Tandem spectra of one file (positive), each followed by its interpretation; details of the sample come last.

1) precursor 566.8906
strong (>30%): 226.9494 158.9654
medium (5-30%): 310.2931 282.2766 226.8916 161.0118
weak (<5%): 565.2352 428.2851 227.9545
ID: Reads as inorganic or metal-containing ion. tR 10.9 min.

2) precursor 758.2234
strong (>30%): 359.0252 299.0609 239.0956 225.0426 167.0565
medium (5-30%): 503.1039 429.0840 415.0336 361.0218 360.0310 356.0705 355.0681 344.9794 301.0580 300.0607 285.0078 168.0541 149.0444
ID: Reads as siloxane background ion. tR 10.9 min.

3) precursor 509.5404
strong (>30%): 509.5392 [C33H69N2O+ (precursor)] 242.2854 [C16H36N+] 214.2543 [C14H32N+]
medium (5-30%): 270.3144 [C18H40N+] 215.2644
weak (<5%): 373.2293 331.2262 295.1655 283.2528 271.3190 256.2380 244.2901 243.2743 242.2385 215.2312 158.9591 130.1405
ID: C33H69N2O+; most likely C33H68N2O as [M+H]+. No structure assigned. A better scan would help confirm this. tR 11.0 min.
Possible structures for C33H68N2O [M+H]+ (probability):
  1-octadecyl-3-tetradecylurea, CCCCCCCCCCCCCCCCCCNC(=O)NCCCCCCCCCCCCCC (37%)
  1,3-dihexadecylurea, CCCCCCCCCCCCCCCCNC(=O)NCCCCCCCCCCCCCCCC (18%)
  other (45%)

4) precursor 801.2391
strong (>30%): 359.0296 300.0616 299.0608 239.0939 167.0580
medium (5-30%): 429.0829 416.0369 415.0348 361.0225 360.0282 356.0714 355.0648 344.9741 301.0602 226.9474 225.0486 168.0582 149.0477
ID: Reads as siloxane background ion. tR 11.0 min.

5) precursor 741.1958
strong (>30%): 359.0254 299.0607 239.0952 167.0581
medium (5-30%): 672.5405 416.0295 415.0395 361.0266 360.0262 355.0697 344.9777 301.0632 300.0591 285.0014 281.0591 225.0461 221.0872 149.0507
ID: Reads as siloxane background ion. tR 11.0 min.

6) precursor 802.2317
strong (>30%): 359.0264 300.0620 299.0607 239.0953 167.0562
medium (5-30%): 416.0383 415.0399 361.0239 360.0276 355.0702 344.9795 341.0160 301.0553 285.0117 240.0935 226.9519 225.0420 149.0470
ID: Reads as siloxane background ion. tR 11.0 min.

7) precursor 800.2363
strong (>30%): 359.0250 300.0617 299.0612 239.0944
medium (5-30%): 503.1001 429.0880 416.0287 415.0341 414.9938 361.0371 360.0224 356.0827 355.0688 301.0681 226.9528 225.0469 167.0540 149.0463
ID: Reads as siloxane background ion. tR 11.0 min.

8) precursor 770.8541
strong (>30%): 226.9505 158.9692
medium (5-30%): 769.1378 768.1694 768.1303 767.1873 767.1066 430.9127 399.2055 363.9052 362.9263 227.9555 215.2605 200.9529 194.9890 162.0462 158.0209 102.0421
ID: Reads as salt cluster ion (C11H7O18F6Na10+). tR 11.1 min.

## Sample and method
Source given for the study: animalia
MS platform: maXis
Preparation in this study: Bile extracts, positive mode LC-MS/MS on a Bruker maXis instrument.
Method: positive mode LC-MS/MS, maXis
Material: bile
Study: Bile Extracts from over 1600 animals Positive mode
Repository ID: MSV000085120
